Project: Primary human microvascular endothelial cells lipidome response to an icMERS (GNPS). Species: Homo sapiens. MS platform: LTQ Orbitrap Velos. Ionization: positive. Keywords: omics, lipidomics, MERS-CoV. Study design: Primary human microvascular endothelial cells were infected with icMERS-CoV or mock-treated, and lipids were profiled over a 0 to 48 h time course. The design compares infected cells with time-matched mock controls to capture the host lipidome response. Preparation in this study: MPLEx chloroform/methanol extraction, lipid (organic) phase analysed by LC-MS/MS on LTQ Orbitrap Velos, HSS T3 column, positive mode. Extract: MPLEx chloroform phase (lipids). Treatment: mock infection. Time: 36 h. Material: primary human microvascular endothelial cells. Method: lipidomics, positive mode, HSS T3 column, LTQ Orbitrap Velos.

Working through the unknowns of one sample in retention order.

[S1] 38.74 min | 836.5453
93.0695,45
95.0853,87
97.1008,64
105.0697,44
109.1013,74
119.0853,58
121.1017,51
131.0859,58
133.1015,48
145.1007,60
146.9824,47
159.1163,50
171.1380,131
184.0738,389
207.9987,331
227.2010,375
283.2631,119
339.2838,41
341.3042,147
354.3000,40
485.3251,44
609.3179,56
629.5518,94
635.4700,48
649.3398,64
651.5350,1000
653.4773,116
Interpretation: Small ions: 145.1007 C11H13+, 131.0859 C10H11+, 121.1017 C9H13+, 119.0853 C9H11+, 109.1013 C8H13+, 97.1008 C7H13+, 95.0853 C7H11+.

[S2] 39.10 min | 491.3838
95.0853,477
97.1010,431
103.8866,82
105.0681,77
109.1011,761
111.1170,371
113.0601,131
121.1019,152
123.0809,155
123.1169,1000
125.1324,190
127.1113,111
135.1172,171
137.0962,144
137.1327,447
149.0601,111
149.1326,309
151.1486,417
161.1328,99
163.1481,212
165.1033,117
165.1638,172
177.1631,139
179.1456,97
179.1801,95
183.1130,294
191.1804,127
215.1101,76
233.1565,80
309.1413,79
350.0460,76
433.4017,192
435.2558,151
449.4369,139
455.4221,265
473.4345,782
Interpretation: Small ions: 165.1638 C12H21+, 163.1481 C12H19+, 161.1328 C12H17+, 151.1486 C11H19+, 149.1326 C11H17+, 137.1327 C10H17+, 135.1172 C10H15+, 125.1324 C9H17+, 123.1169 C9H15+, 123.0809 C8H11O+, 121.1019 C9H13+, 113.0601 C6H9O2+, 111.1170 C8H15+, 109.1011 C8H13+, 97.1010 C7H13+, 95.0853 C7H11+.

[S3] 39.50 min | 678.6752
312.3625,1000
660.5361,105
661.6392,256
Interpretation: No confident match or formula.

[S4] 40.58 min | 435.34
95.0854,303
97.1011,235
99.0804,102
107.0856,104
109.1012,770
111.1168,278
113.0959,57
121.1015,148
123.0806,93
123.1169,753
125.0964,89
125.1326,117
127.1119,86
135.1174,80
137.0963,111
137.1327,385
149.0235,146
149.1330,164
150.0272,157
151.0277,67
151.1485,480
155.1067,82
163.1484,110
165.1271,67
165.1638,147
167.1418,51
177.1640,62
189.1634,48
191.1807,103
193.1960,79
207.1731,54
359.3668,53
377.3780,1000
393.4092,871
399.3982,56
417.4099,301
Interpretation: Small ions: 165.1638 C12H21+, 163.1484 C12H19+, 151.1485 C11H19+, 149.1330 C11H17+, 137.1327 C10H17+, 135.1174 C10H15+, 125.1326 C9H17+, 125.0964 C8H13O+, 123.1169 C9H15+, 121.1015 C9H13+, 111.1168 C8H15+, 109.1012 C8H13+, 107.0856 C8H11+, 97.1011 C7H13+, 95.0854 C7H11+.

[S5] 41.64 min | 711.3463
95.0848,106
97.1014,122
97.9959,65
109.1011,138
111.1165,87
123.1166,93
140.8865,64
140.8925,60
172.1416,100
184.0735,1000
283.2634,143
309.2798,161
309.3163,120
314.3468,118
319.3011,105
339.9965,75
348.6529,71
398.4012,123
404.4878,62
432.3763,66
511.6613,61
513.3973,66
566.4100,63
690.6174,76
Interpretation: Small ions: 123.1166 C9H15+, 111.1165 C8H15+, 109.1011 C8H13+, 97.1014 C7H13+, 95.0848 C7H11+.

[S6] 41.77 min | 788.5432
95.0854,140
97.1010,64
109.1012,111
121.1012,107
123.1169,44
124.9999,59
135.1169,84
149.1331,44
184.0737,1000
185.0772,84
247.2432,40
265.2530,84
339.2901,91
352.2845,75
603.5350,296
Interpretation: Small ions: 135.1169 C10H15+, 121.1012 C9H13+, 109.1012 C8H13+, 97.1010 C7H13+, 95.0854 C7H11+.

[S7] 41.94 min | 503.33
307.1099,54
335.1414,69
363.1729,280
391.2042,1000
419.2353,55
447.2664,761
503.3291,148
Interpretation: No confident match or formula.

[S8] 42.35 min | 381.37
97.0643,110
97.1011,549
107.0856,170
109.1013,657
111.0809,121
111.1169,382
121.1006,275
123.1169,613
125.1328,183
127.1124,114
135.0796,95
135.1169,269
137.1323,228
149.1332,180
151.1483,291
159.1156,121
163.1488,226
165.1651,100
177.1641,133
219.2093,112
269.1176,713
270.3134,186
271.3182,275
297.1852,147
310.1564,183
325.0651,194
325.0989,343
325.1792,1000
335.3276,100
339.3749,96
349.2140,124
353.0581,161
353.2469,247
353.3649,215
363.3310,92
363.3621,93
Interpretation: Small ions: 163.1488 C12H19+, 151.1483 C11H19+, 149.1332 C11H17+, 137.1323 C10H17+, 135.1169 C10H15+, 127.1124 C8H15O+, 125.1328 C9H17+, 123.1169 C9H15+, 121.1006 C9H13+, 111.1169 C8H15+, 111.0809 C7H11O+, 109.1013 C8H13+, 107.0856 C8H11+, 97.1011 C7H13+.

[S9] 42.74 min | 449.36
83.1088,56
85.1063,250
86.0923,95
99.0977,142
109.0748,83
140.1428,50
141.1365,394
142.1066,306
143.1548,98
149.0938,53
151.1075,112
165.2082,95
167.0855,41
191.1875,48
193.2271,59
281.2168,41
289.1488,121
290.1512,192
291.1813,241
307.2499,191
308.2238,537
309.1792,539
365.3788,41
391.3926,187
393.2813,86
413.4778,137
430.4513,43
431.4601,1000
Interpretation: Small ions: 151.1075 C5H15N2O3+, 143.1548 C8H19N2+, 140.1428 C9H18N+.

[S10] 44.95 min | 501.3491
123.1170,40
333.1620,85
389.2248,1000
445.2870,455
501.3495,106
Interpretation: Unknown.

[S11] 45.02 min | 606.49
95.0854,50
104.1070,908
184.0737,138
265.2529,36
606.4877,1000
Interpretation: Small ions: 104.1070 C5H14NO+, 95.0854 C7H11+. Often a marker: 104.1070 (choline); isomers are possible.

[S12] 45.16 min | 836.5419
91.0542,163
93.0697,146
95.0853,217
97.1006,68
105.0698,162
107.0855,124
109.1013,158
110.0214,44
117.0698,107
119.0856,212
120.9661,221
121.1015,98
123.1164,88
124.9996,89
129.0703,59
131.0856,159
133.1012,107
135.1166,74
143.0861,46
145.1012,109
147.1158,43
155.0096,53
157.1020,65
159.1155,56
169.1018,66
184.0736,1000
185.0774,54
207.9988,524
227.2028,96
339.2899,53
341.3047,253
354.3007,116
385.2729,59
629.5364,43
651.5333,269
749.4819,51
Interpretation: Small ions: 169.1018 C13H13+, 157.1020 C12H13+, 145.1012 C11H13+, 135.1166 C10H15+, 133.1012 C10H13+, 131.0856 C10H11+, 129.0703 C10H9+, 123.1164 C9H15+, 121.1015 C9H13+, 119.0856 C9H11+, 117.0698 C9H9+, 109.1013 C8H13+, 107.0855 C8H11+, 105.0698 C8H9+, 97.1006 C7H13+, 95.0853 C7H11+, 93.0697 C7H9+, 91.0542 C7H7+. Often a marker: 91.0542 (benzyl or tropylium); isomers are possible.

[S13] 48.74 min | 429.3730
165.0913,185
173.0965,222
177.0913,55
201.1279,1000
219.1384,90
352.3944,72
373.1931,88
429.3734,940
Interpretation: Not annotated.

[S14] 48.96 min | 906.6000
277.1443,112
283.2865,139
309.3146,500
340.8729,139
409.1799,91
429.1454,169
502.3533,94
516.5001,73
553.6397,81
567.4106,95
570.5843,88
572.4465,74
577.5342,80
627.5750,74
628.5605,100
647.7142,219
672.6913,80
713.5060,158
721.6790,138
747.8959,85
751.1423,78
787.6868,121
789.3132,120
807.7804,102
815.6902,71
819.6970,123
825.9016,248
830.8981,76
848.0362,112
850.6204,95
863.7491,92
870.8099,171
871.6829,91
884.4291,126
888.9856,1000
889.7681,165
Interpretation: Ion formula probably C47H87NO13P+. The selected precursor is its M+2 isotope peak.

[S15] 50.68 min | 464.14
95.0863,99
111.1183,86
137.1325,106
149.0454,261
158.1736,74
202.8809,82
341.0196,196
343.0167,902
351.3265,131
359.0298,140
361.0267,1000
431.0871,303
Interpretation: Small ions: 137.1325 C10H17+, 95.0863 C7H11+.

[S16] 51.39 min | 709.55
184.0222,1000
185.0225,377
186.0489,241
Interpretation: No annotation.
